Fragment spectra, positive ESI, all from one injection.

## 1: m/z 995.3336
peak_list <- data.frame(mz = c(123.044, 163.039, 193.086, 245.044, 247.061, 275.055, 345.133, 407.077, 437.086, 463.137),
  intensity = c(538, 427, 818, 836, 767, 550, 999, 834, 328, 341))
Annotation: Small ions: 123.044 C7H7O2+. Observed at 372 s.

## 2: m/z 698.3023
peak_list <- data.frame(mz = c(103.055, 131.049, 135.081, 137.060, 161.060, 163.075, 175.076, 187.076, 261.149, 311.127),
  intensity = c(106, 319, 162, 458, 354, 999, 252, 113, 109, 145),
  label = c("C8H7+", "C9H7O+", "C9H11O+", "C8H9O2+", "C10H9O2+", "C10H11O2+", "C11H11O2+", "C12H11O2+", "C16H21O3+", NA))
Annotation: Likely formula C33H44O15 ([M+NH4]+, ion C33H48NO15+). Observed at 387 s.

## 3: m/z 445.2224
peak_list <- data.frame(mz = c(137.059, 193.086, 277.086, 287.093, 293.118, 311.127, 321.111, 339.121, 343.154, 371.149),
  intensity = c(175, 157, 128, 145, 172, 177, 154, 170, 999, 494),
  label = c("C8H9O2+", "C11H13O3+", NA, "C16H15O5+", NA, NA, NA, NA, "C20H23O5+", "C21H23O6+ (loss of C4H10O)"))
Annotation: Likely formula C25H32O7 ([M+H]+, ion C25H33O7+). Class: Prenol lipids. Observed at 389 s.
Candidates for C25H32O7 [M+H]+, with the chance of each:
C=C(C)C1CC2=C(C(=O)OC)C(OC(C)CC)C(=O)C=C(C)CC3C=C(C(=O)O3)C(C1)O2: 0.38
not listed: 0.62

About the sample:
Organism: Ficus benghalensis
Mass spectrometer: Orbitrap Fusion
Setting: botanical garden, adult live plants
Material: leaf
Data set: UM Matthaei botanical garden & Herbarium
